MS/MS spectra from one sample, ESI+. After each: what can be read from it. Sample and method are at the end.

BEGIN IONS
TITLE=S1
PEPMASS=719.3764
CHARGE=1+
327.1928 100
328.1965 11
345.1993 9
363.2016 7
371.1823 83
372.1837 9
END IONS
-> Formula: undetermined. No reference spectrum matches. Eluted at 285 s.

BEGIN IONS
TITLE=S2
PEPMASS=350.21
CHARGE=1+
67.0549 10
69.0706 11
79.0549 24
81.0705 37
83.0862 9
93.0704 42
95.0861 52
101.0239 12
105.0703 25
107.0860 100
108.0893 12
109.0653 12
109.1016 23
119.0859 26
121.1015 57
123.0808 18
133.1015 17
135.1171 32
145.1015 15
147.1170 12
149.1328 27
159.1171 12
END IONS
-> By mass alone: 149.1328 C11H17+, 123.0808 C8H11O+, 119.0859 C9H11+, 109.1016 C8H13+, 109.0653 C7H9O+, 107.0860 C8H11+, 105.0703 C8H9+, 101.0239 C4H5O3+, 95.0861 C7H11+, 93.0704 C7H9+. Formula: undetermined. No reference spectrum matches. Eluted at 280 s.

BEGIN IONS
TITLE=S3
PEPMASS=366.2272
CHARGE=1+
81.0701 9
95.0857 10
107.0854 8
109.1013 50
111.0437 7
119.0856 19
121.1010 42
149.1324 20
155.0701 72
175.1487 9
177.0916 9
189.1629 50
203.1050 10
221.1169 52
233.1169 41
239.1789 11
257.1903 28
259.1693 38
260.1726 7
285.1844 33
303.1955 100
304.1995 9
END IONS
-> By mass alone: 155.0701 C8H11O3+, 149.1324 C11H17+, 119.0856 C9H11+, 111.0437 C6H7O2+, 109.1013 C8H13+, 107.0854 C8H11+, 95.0857 C7H11+, 81.0701 C6H9+. Formula: undetermined. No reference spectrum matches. Eluted at 286 s.

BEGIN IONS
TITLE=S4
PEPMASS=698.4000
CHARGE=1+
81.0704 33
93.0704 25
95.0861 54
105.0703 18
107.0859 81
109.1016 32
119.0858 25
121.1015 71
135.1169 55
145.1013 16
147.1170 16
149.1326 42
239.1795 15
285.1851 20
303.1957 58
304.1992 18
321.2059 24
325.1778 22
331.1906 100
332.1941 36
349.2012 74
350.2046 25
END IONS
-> By mass alone: 149.1326 C11H17+, 119.0858 C9H11+, 109.1016 C8H13+, 107.0859 C8H11+, 105.0703 C8H9+, 95.0861 C7H11+, 93.0704 C7H9+, 81.0704 C6H9+. Formula: undetermined. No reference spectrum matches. Eluted at 280 s.

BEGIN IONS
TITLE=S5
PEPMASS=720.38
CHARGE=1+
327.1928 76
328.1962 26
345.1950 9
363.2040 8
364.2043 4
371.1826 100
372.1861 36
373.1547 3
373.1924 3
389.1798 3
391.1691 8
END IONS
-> Ion formula probably C40H56NaO10+. What was isolated is the M+1 isotope of that ion. Confidence 0.72. Eluted at 285 s.

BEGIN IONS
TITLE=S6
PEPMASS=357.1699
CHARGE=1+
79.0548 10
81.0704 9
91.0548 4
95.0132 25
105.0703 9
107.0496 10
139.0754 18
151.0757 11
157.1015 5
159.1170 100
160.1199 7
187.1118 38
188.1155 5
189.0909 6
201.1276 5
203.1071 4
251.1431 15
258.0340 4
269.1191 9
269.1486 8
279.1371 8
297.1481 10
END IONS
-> By mass alone: 151.0757 C9H11O2+, 107.0496 C7H7O+, 105.0703 C8H9+, 95.0132 C5H3O2+, 81.0704 C6H9+, 79.0548 C6H7+. Formula: undetermined. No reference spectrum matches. Eluted at 288 s.

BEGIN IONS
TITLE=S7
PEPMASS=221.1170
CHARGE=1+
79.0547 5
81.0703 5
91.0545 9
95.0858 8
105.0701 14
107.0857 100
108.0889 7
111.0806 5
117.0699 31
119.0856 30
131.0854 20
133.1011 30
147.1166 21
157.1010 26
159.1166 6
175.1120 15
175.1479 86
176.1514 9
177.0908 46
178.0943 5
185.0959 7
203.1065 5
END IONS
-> By mass alone: 157.1010 C12H13+, 119.0856 C9H11+, 117.0699 C9H9+, 111.0806 C7H11O+, 107.0857 C8H11+, 105.0701 C8H9+, 95.0858 C7H11+, 91.0545 C7H7+, 79.0547 C6H7+. Formula: undetermined. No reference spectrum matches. Eluted at 287 s.

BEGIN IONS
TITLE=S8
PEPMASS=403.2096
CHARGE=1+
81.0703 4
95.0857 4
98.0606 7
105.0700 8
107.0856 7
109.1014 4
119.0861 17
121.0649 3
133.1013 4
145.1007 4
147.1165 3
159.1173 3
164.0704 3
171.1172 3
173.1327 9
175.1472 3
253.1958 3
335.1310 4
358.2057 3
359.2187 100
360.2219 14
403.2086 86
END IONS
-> By mass alone: 173.1327 C13H17+, 119.0861 C9H11+, 107.0856 C8H11+, 105.0700 C8H9+, 98.0606 C5H8NO+. Formula: undetermined. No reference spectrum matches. Eluted at 296 s.

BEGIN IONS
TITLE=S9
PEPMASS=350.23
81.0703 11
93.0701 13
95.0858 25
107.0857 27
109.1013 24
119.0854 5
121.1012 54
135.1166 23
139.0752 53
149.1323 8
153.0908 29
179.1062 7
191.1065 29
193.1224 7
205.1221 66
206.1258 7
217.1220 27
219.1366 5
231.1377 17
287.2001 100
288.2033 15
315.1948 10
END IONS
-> By mass alone: 149.1323 C11H17+, 119.0854 C9H11+, 109.1013 C8H13+, 107.0857 C8H11+, 95.0858 C7H11+, 93.0701 C7H9+, 81.0703 C6H9+. Formula: undetermined. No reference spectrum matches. Eluted at 283 s.

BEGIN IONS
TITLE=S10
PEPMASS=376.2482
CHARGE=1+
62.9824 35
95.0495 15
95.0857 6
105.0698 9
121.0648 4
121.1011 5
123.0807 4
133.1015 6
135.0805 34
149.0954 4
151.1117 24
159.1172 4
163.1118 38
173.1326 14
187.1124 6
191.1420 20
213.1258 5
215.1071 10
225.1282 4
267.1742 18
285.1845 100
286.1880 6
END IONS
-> By mass alone: 173.1326 C13H17+, 163.1118 C11H15O+, 151.1117 C10H15O+, 135.0805 C9H11O+, 105.0698 C8H9+, 95.0857 C7H11+, 95.0495 C6H7O+. Formula: undetermined. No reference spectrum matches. Eluted at 290 s.

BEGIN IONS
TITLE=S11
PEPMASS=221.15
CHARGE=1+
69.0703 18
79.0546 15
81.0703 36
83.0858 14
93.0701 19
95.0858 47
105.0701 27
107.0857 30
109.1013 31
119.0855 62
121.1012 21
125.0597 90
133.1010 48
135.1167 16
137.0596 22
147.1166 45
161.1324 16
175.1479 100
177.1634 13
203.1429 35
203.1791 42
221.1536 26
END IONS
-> By mass alone: 109.1013 C8H13+, 95.0858 C7H11+, 83.0858 C6H11+, 81.0703 C6H9+, 69.0703 C5H9+. Formula: undetermined. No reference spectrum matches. Eluted at 305 s.

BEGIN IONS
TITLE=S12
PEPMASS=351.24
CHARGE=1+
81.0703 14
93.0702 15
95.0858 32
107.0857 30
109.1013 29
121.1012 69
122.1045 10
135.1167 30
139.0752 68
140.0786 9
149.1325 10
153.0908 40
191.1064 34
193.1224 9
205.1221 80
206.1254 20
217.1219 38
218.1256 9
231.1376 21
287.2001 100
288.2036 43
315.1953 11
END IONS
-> By mass alone: 149.1325 C11H17+, 109.1013 C8H13+, 107.0857 C8H11+, 95.0858 C7H11+, 93.0702 C7H9+, 81.0703 C6H9+. Formula: undetermined. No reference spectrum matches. Eluted at 284 s.

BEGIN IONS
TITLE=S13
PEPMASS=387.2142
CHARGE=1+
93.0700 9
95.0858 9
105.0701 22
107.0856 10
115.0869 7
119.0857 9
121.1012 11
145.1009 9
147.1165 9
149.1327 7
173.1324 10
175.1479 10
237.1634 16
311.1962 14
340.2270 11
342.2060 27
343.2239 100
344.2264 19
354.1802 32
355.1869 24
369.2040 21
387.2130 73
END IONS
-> By mass alone: 173.1324 C13H17+, 149.1327 C11H17+, 119.0857 C9H11+, 115.0869 C5H11N2O+, 107.0856 C8H11+, 105.0701 C8H9+, 95.0858 C7H11+, 93.0700 C7H9+. Formula: undetermined. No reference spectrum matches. Eluted at 296 s.

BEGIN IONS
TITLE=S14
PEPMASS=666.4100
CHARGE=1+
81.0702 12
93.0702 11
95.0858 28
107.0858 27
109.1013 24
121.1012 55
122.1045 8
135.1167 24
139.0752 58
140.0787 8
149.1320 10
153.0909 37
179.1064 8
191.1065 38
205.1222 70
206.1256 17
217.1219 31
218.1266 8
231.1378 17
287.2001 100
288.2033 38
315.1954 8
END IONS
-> Ion formula probably C40H57O8+. What was isolated is the M+1 isotope of that ion. Confidence 0.84. Eluted at 283 s.

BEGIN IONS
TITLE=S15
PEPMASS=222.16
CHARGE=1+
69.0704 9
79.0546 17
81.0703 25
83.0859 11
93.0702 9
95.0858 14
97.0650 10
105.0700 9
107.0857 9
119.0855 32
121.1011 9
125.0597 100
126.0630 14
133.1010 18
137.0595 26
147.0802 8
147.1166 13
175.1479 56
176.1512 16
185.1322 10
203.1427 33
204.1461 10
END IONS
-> By mass alone: 147.0802 C10H11O+, 119.0855 C9H11+, 107.0857 C8H11+, 105.0700 C8H9+, 97.0650 C6H9O+, 95.0858 C7H11+, 93.0702 C7H9+, 83.0859 C6H11+, 81.0703 C6H9+, 79.0546 C6H7+, 69.0704 C5H9+. Formula: undetermined. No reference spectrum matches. Eluted at 300 s.

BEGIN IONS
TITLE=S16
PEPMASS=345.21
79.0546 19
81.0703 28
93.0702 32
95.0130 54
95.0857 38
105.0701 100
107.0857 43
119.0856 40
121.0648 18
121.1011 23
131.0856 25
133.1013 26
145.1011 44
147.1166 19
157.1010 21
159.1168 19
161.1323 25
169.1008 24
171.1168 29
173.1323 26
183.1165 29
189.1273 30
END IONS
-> By mass alone: 173.1323 C13H17+, 171.1168 C13H15+, 169.1008 C13H13+, 161.1323 C12H17+, 157.1010 C12H13+, 121.0648 C8H9O+, 119.0856 C9H11+, 107.0857 C8H11+, 105.0701 C8H9+, 95.0857 C7H11+, 95.0130 C5H3O2+, 93.0702 C7H9+, 81.0703 C6H9+, 79.0546 C6H7+. Formula: undetermined. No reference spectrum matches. Eluted at 297 s.

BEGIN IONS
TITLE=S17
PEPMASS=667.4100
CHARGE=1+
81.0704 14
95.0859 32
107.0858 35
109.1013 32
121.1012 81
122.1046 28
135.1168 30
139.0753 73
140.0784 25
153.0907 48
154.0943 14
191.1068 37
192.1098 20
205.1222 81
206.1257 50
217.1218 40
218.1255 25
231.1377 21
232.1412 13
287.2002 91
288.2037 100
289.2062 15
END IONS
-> Ion formula probably C40H57O8+. What was isolated is the M+2 isotope of that ion. Confidence 0.59. Eluted at 284 s.

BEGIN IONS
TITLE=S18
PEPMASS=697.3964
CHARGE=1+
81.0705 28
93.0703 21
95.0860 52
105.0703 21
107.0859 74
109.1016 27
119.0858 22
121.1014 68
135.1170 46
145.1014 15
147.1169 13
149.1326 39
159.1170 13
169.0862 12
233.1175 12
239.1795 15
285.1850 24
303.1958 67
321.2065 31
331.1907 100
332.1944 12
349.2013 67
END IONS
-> Possibly a dimer of the ion at 349.2013. By mass alone: 169.0862 C9H13O3+, 149.1326 C11H17+, 119.0858 C9H11+, 109.1016 C8H13+, 107.0859 C8H11+, 105.0703 C8H9+, 95.0860 C7H11+, 93.0703 C7H9+. Formula: undetermined. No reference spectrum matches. Eluted at 279 s.

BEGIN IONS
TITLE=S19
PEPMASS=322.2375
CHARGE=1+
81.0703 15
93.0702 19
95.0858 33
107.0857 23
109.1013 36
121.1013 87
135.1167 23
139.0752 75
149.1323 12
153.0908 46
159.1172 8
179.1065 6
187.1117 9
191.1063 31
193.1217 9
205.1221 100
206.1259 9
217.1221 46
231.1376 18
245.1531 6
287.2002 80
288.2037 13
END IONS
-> By mass alone: 149.1323 C11H17+, 109.1013 C8H13+, 107.0857 C8H11+, 95.0858 C7H11+, 93.0702 C7H9+, 81.0703 C6H9+. Formula: undetermined. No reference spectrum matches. Eluted at 299 s.

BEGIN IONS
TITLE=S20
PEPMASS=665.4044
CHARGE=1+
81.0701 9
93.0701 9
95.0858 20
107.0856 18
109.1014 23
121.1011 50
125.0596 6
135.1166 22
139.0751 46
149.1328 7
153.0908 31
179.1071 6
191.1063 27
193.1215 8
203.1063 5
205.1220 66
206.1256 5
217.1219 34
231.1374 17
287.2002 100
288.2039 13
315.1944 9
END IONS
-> By mass alone: 149.1328 C11H17+, 125.0596 C7H9O2+, 109.1014 C8H13+, 107.0856 C8H11+, 95.0858 C7H11+, 93.0701 C7H9+, 81.0701 C6H9+. Formula: undetermined. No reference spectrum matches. Eluted at 283 s.

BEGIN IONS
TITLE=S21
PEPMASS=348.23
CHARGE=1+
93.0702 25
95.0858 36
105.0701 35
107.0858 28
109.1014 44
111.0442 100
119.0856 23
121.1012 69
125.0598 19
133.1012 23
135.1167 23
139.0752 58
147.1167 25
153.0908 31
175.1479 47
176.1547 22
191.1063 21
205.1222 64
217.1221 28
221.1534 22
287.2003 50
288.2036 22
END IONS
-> By mass alone: 125.0598 C7H9O2+, 119.0856 C9H11+, 111.0442 C6H7O2+, 109.1014 C8H13+, 107.0858 C8H11+, 105.0701 C8H9+, 95.0858 C7H11+, 93.0702 C7H9+. Formula: undetermined. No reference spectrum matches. Eluted at 296 s.

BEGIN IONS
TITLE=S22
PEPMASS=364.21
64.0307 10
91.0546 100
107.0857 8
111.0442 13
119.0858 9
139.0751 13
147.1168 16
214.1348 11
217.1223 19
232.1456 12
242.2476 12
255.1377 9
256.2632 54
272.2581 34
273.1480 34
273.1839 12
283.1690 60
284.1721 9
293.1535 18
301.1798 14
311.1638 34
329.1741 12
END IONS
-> By mass alone: 119.0858 C9H11+, 111.0442 C6H7O2+, 107.0857 C8H11+, 91.0546 C7H7+. Formula: undetermined. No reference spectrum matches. Eluted at 304 s.

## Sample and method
Organism: Euphorbiaceae
Instrument: Q-Exactive Plus
Preparation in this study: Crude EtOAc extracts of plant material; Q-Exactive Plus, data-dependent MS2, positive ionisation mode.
Sample: setting: New Caledonia; material: plant crude extract; extract: ethyl acetate; method: Q-Exactive Plus, ddMS2, positive mode
Dataset: New Caledonian Euphorbiaceae part1
